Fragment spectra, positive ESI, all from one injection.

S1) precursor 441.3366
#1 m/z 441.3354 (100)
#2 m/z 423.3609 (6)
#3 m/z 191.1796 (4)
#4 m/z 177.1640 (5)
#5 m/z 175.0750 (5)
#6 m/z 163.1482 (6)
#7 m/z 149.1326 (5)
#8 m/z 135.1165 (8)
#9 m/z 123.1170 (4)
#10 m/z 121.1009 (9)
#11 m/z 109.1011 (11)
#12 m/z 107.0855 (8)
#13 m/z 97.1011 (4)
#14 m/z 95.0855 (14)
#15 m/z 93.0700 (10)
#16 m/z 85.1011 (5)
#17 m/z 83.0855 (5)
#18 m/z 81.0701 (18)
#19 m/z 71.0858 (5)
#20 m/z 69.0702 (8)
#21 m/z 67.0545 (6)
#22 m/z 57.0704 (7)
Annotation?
Tentative composition C29H45O3+. A better scan would help confirm this. RT 433 s.
Peaks:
  57.0704 C4H9+
  67.0545 C5H7+
  69.0702 C5H9+
  71.0858 C5H11+
  81.0701 C6H9+
  83.0855 C6H11+
  85.1011 C6H13+
  93.0700 C7H9+
  95.0855 C7H11+
  97.1011 C7H13+
  107.0855 C8H11+
  109.1011 C8H13+
  121.1009 C9H13+
  123.1170 C9H15+
  135.1165 C10H15+
  149.1326 C11H17+
  163.1482 C12H19+
  175.0750 C11H11O2+
  177.1640 C13H21+
  191.1796 C14H23+
  441.3354 precursor

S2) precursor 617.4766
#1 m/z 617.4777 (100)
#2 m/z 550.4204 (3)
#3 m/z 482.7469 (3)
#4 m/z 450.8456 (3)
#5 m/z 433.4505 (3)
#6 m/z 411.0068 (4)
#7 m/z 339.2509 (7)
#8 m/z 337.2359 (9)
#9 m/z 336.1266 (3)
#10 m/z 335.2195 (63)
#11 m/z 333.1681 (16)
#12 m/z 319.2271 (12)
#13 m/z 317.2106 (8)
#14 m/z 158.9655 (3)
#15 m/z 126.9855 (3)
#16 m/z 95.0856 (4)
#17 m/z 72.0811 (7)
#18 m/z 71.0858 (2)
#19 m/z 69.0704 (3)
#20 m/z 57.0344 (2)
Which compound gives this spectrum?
Tentative composition C36H66NaO6+. A better scan would help confirm this. RT 437 s.
Peaks:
  69.0704 C5H9+
  95.0856 C7H11+
  317.2106 C20H29O3+
  319.2271 C20H31O3+
  333.1681 C17H26NaO5+
  335.2195 C18H32NaO4+
  337.2359 C18H34NaO4+
  339.2509 C18H36NaO4+
  617.4777 precursor

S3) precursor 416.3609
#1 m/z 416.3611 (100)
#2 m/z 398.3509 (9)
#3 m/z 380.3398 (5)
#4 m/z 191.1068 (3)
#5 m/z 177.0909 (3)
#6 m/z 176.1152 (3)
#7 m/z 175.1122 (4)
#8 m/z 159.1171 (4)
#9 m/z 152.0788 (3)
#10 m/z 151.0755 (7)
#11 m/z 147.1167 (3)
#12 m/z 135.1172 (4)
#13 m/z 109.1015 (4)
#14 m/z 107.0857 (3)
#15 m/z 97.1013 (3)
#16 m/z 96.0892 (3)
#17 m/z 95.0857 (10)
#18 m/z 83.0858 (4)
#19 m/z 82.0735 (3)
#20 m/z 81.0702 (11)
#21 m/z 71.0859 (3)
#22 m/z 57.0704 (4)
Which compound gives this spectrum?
Ion C28H47O2+, likely [M+H]+ of C28H46O2; structure open. Class: Steroids and steroid derivatives. What was isolated is the M+1 isotope of that ion. RT 436 s.

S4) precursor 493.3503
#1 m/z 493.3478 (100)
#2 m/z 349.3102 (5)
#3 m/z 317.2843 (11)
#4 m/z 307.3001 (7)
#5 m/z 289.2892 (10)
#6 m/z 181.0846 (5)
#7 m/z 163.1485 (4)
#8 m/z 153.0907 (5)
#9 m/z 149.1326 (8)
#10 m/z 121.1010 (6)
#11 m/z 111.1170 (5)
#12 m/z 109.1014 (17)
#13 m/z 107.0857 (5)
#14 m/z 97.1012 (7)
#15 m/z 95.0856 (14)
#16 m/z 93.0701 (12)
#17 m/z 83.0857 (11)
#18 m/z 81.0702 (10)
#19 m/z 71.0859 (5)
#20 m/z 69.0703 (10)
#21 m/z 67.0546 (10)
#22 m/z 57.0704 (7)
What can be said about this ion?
Tentative composition C27H50NaO6+. A better scan would help confirm this. RT 422 s.
Peaks:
  57.0704 C4H9+
  67.0546 C5H7+
  69.0703 C5H9+
  71.0859 C5H11+
  81.0702 C6H9+
  83.0857 C6H11+
  93.0701 C7H9+
  95.0856 C7H11+
  97.1012 C7H13+
  107.0857 C8H11+
  109.1014 C8H13+
  111.1170 C8H15+
  121.1010 C9H13+
  149.1326 C11H17+
  153.0907 C9H13O2+
  163.1485 C12H19+
  181.0846 C8H14NaO3+
  289.2892 C21H37+
  307.3001 C21H39O+
  317.2843 C22H37O+
  349.3102 C23H41O2+
  493.3478 precursor

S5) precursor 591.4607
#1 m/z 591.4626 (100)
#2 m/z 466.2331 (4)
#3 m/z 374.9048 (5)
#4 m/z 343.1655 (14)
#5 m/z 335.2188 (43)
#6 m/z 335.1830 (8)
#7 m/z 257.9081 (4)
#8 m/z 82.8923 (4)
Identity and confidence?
Tentative composition C34H64NaO6+. A better scan would help confirm this. RT 435 s.
Peaks:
  335.1830 C17H28NaO5+
  335.2188 C18H32NaO4+
  591.4626 precursor

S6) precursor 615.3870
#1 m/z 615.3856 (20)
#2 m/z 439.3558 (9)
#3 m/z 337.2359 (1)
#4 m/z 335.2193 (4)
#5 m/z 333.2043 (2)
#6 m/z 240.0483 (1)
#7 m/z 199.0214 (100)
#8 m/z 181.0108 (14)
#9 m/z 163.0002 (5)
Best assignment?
Tentative composition C34H56NaO8+. RT 428 s.
Peaks:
  163.0002 C6H4NaO4+
  181.0108 C6H6NaO5+
  199.0214 C6H8NaO6+
  439.3558 C28H48NaO2+
  615.3856 precursor

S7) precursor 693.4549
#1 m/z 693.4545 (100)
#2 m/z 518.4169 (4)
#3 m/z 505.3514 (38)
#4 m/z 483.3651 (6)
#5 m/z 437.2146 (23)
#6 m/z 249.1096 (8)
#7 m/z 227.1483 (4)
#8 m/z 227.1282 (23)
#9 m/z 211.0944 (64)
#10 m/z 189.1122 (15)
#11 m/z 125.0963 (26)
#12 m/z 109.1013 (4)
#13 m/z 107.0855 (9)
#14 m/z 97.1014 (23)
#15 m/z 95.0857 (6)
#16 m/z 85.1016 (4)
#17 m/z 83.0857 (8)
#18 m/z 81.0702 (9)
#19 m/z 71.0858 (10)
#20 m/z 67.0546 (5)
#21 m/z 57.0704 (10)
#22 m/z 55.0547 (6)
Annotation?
Tentative composition C37H66NaO10+. RT 426 s.
Peaks:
  55.0547 C4H7+
  57.0704 C4H9+
  67.0546 C5H7+
  71.0858 C5H11+
  81.0702 C6H9+
  83.0857 C6H11+
  85.1016 C6H13+
  95.0857 C7H11+
  97.1014 C7H13+
  107.0855 C8H11+
  109.1013 C8H13+
  125.0963 C8H13O+
  189.1122 C9H17O4+
  211.0944 C9H16NaO4+
  227.1282 C12H19O4+
  249.1096 C12H18NaO4+
  437.2146 C21H34NaO8+
  483.3651 C26H52NaO6+
  693.4545 precursor

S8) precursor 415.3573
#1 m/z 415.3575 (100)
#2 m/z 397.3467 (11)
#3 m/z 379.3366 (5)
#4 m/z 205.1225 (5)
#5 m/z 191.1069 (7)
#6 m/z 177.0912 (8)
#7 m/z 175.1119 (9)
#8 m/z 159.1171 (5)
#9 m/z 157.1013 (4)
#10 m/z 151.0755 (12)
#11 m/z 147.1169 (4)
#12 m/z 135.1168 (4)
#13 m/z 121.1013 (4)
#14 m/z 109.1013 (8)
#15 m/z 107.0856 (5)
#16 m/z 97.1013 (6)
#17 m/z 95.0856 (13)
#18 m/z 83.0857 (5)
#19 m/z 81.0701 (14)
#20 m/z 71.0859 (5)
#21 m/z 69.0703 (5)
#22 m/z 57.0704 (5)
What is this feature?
Ion C28H47O2+, likely [M+H]+ of C28H46O2; structure open. Class: Steroids and steroid derivatives. RT 436 s.
Peaks:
  57.0704 C4H9+
  69.0703 C5H9+
  71.0859 C5H11+
  81.0701 C6H9+
  83.0857 C6H11+
  95.0856 C7H11+
  97.1013 C7H13+
  107.0856 C8H11+
  109.1013 C8H13+
  121.1013 C9H13+
  135.1168 C10H15+
  147.1169 C11H15+
  151.0755 C9H11O2+
  157.1013 C12H13+
  159.1171 C12H15+
  175.1119 C12H15O+
  177.0912 C11H13O2+
  191.1069 C12H15O2+
  205.1225 C13H17O2+
  379.3366 C28H43+ (2 H2O lost)
  397.3467 C28H45O+ (H2O lost)
  415.3575 precursor
Chance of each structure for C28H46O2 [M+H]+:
  7-Ketocampesterol, CC(C)C(C)CCC(C)C1CCC2C3C(=O)C=C4CC(O)CCC4(C)C3CCC12C, p=0.25
  CCC(CCCC1CCC2C3C(=O)C=C4CC(O)CCC4(C)C3CCC12C)C(C)C, p=0.15
  CC(C)C(C)CCC(C)C1CCC2C3C(C=O)=C4CC(O)CCC4(C)C3CCC12C, p=0.12
  CC(CCCC(C)(C)C)C1CCC2C3C(=O)C=C4CC(O)CCC4(C)C3CCC12C, p=0.10
  CC(C)C(C)CCC(C)C1CCC2C3C(=O)C(=O)C4CCCCC4(C)C3CCC12C, p=0.04
  something else, p=0.34

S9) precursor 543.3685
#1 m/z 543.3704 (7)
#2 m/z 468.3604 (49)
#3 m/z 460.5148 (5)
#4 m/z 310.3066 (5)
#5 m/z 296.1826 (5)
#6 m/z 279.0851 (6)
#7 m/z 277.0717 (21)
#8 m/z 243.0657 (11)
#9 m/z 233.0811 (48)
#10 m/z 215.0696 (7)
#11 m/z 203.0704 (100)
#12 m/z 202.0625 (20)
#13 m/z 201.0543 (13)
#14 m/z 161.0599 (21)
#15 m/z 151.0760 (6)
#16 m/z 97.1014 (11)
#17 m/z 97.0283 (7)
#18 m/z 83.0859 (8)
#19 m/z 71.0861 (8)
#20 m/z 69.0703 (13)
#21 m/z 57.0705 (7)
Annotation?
Formula candidates: C33H51O6+ (78% of fragment height). Assuming C33H51O6+: main product ions: 277.0717 C14H13O6+, 243.0657 C14H11O4+, 233.0811 C13H13O4+, 215.0696 C13H11O3+, 203.0704 C12H11O3+, 201.0543 C12H9O3+, 161.0599 C10H9O2+, 151.0760 C9H11O2+, 97.1014 C7H13+, 97.0283 C5H5O2+, 83.0859 C6H11+, 71.0861 C5H11+, 69.0703 C5H9+, 57.0705 C4H9+. RT 421 s.

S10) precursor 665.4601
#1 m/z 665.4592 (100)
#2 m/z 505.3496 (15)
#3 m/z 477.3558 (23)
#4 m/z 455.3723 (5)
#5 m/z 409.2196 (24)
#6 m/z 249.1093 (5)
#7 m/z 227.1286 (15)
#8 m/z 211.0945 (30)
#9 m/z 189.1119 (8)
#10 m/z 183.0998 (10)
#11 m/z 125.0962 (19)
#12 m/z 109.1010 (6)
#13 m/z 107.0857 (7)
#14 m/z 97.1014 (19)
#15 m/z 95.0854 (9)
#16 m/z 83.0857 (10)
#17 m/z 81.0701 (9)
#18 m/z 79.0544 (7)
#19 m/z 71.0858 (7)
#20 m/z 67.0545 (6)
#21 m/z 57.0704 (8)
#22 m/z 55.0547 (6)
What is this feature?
Tentative composition C36H66NaO9+. RT 430 s.
Peaks:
  55.0547 C4H7+
  57.0704 C4H9+
  67.0545 C5H7+
  71.0858 C5H11+
  79.0544 C6H7+
  81.0701 C6H9+
  83.0857 C6H11+
  95.0854 C7H11+
  97.1014 C7H13+
  107.0857 C8H11+
  109.1010 C8H13+
  125.0962 C8H13O+
  183.0998 C8H16NaO3+
  189.1119 C9H17O4+
  211.0945 C9H16NaO4+
  227.1286 C12H19O4+
  249.1093 C12H18NaO4+
  409.2196 C20H34NaO7+
  477.3558 C27H50NaO5+
  505.3496 C28H50NaO6+
  665.4592 precursor

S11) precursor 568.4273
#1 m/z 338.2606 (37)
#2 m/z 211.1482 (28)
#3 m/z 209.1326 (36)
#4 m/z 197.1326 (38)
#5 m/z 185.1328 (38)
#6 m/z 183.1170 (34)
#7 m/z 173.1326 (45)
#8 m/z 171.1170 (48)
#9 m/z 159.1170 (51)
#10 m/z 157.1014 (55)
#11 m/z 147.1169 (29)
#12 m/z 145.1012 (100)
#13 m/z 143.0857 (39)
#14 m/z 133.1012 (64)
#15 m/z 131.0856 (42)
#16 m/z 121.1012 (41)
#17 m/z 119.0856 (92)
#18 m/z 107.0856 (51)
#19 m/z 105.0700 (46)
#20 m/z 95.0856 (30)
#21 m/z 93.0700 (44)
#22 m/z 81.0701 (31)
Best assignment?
By mass alone: 173.1326 C13H17+, 171.1170 C13H15+, 159.1170 C12H15+, 157.1014 C12H13+, 147.1169 C11H15+, 145.1012 C11H13+, 143.0857 C11H11+, 133.1012 C10H13+, 131.0856 C10H11+, 121.1012 C9H13+, 119.0856 C9H11+, 107.0856 C8H11+, 105.0700 C8H9+, 95.0856 C7H11+, 93.0700 C7H9+, 81.0701 C6H9+. RT 433 s.

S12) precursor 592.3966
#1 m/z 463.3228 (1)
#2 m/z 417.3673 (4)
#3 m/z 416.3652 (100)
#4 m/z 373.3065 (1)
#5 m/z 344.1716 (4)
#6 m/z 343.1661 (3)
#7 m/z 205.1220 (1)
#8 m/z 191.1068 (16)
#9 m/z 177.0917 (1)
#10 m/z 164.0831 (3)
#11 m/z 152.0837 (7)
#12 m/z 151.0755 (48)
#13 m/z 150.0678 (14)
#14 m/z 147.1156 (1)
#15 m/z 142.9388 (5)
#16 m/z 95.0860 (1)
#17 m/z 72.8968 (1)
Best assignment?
Losses from the precursor: C6H8O6 to 416.3652. By mass alone: 151.0755 C9H11O2+. RT 429 s.

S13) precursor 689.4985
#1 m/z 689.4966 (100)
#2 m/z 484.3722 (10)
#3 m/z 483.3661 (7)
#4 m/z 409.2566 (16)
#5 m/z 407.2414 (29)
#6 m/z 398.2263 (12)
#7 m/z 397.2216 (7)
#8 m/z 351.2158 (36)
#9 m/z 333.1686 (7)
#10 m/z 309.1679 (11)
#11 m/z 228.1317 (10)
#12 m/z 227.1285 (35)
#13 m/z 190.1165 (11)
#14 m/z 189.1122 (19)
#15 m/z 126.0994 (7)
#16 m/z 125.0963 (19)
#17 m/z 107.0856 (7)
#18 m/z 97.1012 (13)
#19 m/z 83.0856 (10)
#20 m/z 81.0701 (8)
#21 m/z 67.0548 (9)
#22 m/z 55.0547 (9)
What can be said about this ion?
By mass alone: 125.0963 C8H13O+, 107.0856 C8H11+, 97.1012 C7H13+, 83.0856 C6H11+, 81.0701 C6H9+, 67.0548 C5H7+, 55.0547 C4H7+. RT 427 s.

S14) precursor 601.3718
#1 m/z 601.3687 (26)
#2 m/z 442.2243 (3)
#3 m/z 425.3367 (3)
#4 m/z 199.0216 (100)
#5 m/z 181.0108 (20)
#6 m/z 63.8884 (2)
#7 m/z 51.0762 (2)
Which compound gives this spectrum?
Ion C33H54NaO8+, likely [M+Na]+ of C33H54O8; structure open. RT 420 s.
Peaks:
  181.0108 C6H6NaO5+
  199.0216 C6H8NaO6+
  601.3687 precursor
Chance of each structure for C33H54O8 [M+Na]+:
  CC(C)CC(=O)CC(C)C1CCC2C3CCC4CC(OC5OC(C(=O)O)C(O)C(O)C5O)CCC4(C)C3CCC12C, p=0.12
  something else, p=0.88

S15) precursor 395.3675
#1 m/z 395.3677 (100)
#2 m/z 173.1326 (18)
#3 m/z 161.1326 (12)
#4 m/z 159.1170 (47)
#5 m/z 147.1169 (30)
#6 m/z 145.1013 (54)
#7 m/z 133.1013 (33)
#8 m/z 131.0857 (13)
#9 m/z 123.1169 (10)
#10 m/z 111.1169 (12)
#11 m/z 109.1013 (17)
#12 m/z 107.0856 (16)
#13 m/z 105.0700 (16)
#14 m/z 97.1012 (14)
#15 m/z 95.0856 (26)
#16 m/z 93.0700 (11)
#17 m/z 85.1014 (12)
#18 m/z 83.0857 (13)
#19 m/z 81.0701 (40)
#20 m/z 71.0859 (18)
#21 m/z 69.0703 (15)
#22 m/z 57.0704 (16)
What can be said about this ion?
Ion C29H47+, likely [M+H-2H2O]+ of C29H50O2; structure open. Class: Steroids and steroid derivatives. RT 440 s.
Peaks:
  57.0704 C4H9+
  69.0703 C5H9+
  71.0859 C5H11+
  81.0701 C6H9+
  83.0857 C6H11+
  85.1014 C6H13+
  93.0700 C7H9+
  95.0856 C7H11+
  97.1012 C7H13+
  105.0700 C8H9+
  107.0856 C8H11+
  109.1013 C8H13+
  111.1169 C8H15+
  123.1169 C9H15+
  131.0857 C10H11+
  133.1013 C10H13+
  145.1013 C11H13+
  147.1169 C11H15+
  159.1170 C12H15+
  161.1326 C12H17+
  173.1326 C13H17+
  395.3677 precursor

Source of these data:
Organism or sample type: Homo sapiens
Instrument: Q Exactive
Treatment: bacteriophage therapy with antibiotics
Clinical group: Staphylococcus aureus device infection
Time: day 3
Method: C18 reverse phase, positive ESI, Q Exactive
Extract: ethanol-water (9:1)
Material: feces swab
Dataset: Bacteriophage
